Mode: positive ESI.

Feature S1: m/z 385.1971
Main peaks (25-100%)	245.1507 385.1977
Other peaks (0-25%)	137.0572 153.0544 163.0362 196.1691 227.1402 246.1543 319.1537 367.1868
Likely formula C21H30O5 ([M+Na]+, ion C21H30NaO5+). Estimated probability 0.79. Eluted at 4.3 min.
Peak formulas, by exact mass: 137.0572 C6H10NaO2+ | 163.0362 C7H8NaO3+ | 227.1402 C14H20NaO+ | 245.1507 C14H22NaO2+ | 385.1977 C21H30NaO5+ precursor

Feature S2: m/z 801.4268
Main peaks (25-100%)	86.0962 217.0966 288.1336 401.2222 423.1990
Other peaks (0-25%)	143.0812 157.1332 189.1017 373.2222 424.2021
Likely formula C21H28N4O4 ([2M+H]+, ion C42H57N8O8+). Likely class: Carboxylic acids and derivatives. Another ion of the same compound would help confirm this. Estimated probability 0.79. Eluted at 4.3 min.
Peak formulas, by exact mass: 86.0962 C5H12N+ | 143.0812 C6H11N2O2+ | 157.1332 C8H17N2O+ | 189.1017 C11H13N2O+ | 217.0966 C12H13N2O2+ | 288.1336 C15H18N3O3+ | 401.2222 C26H29N2O2+

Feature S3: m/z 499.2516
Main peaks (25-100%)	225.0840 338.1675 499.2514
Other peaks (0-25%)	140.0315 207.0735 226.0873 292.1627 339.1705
Tentative composition C24H36N4NaO6+. Estimated probability 0.54. Eluted at 4.3 min.
Peak formulas, by exact mass: 140.0315 C4H7NNaO3+ | 207.0735 C8H12N2NaO3+ | 225.0840 C8H14N2NaO4+ | 338.1675 C14H25N3NaO5+ | 499.2514 C24H36N4NaO6+ precursor

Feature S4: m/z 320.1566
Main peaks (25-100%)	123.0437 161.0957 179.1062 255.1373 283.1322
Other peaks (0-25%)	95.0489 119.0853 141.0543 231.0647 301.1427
Likely formula C18H22O5 ([M+H]+, ion C18H23O5+). The selected precursor is its M+1 isotope peak. Estimated probability 0.81. Eluted at 4.3 min.

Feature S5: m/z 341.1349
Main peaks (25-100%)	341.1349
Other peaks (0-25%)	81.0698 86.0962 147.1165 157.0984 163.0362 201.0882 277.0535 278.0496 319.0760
Fragments with one fitting formula: 147.1165 C11H15+, 86.0962 C5H12N+, 81.0698 C6H9+. Eluted at 4.3 min.

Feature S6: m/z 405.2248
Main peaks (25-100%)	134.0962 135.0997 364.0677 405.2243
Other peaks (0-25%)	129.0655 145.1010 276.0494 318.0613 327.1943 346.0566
Fragments with one fitting formula: 145.1010 C11H13+, 134.0962 C9H12N+, 129.0655 C5H9N2O2+. Eluted at 4.4 min.

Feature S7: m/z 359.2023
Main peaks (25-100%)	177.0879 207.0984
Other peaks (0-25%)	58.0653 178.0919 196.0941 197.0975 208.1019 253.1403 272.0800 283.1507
The ion is C14H27N6O5+. Likely class: Organonitrogen compounds. Estimated probability 0.97. Eluted at 4.4 min.
Peak formulas, by exact mass: 177.0879 C7H9N6+ | 283.1507 C11H19N6O3+ (loss of C3H8O2)
Candidates for C14H28N6O6 [M+H-H2O]+, with the chance of each: COCN(CO)c1nc(N(COC)COC)nc(N(COC)COC)n1 (0.30) | something else (0.70)

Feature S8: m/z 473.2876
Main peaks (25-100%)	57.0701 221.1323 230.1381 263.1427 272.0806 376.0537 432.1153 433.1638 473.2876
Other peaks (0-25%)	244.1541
Fragments with one fitting formula: 57.0701 C4H9+. Eluted at 4.4 min.

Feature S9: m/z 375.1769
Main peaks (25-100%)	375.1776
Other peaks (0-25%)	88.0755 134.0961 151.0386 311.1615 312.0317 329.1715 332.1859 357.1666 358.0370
Tentative composition C19H28NaO6+. Eluted at 4.4 min.

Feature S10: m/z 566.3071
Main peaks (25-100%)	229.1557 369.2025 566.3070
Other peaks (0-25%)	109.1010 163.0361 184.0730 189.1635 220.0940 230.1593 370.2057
Tentative formulas, best first: C31H45NNaO7+ 0.19. Eluted at 4.4 min.

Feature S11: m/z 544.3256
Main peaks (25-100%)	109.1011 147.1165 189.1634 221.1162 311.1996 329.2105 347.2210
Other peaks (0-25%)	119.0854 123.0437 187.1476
Tentative formulas, best first: C31H46NO7+ 0.88. Assuming C31H46NO7+: fragment formulas: 347.2210 C21H31O4+, 329.2105 C21H29O3+, 311.1996 C21H27O2+, 221.1162 C13H17O3+, 189.1634 C14H21+, 187.1476 C14H19+, 147.1165 C11H15+, 123.0437 C7H7O2+, 119.0854 C9H11+, 109.1011 C8H13+. Eluted at 4.4 min.

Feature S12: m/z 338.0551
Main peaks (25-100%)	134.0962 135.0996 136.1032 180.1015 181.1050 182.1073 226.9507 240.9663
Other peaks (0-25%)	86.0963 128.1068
Likely inorganic or metal-containing ion. A better scan would help confirm this. Estimated probability 0.78. Eluted at 4.4 min.

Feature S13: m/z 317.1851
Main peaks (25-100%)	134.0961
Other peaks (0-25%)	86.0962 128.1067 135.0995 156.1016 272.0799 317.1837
Tentative composition C18H25N2O3+. Likely class: Carboxylic acids and derivatives. Estimated probability 0.89. Eluted at 4.4 min.
Peak formulas, by exact mass: 86.0962 C5H12N+ | 128.1067 C7H14NO+ | 134.0961 C9H12N+ | 317.1837 C18H25N2O3+ precursor
Candidates for C18H26N2O4 [M+H-H2O]+, with the chance of each: Simplicilliumtide H, CCC(C)C(NC(C)=O)C(=O)N(C)C(Cc1ccccc1)C(=O)O (0.34) | CC(=O)NC(CC(C)C)C(=O)N(C)C(Cc1ccccc1)C(=O)O (in silico) (0.06) | something else (0.60)

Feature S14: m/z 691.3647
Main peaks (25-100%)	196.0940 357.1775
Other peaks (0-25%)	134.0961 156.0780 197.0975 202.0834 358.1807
Tentative composition C36H52N4NaO8+. Estimated probability 0.67. Eluted at 4.4 min.
Peak formulas, by exact mass: 196.0940 C8H15NNaO3+ | 202.0834 C10H13NNaO2+

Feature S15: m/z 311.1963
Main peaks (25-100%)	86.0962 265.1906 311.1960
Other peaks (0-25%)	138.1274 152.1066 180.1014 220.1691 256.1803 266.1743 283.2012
Tentative composition C16H27N2O4+. A better scan would help confirm this. Estimated probability 0.80. Eluted at 4.4 min.
Peak formulas, by exact mass: 86.0962 C5H12N+ | 138.1274 C9H16N+ | 152.1066 C9H14NO+ | 180.1014 C10H14NO2+ | 220.1691 C14H22NO+ (loss of C2H5NO3) | 265.1906 C15H25N2O2+ (loss of CH2O2) | 266.1743 C15H24NO3+ (loss of CH3NO) | 283.2012 C15H27N2O3+ (loss of CO) | 311.1960 C16H27N2O4+ precursor

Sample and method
Species: Alternaria
Instrument: Q Exactive
Sample: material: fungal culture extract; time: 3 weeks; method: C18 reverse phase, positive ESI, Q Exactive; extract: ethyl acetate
Dataset: Chemical and Genetic Fungal Diversity
Tags: LCMS, ALTERNARIA
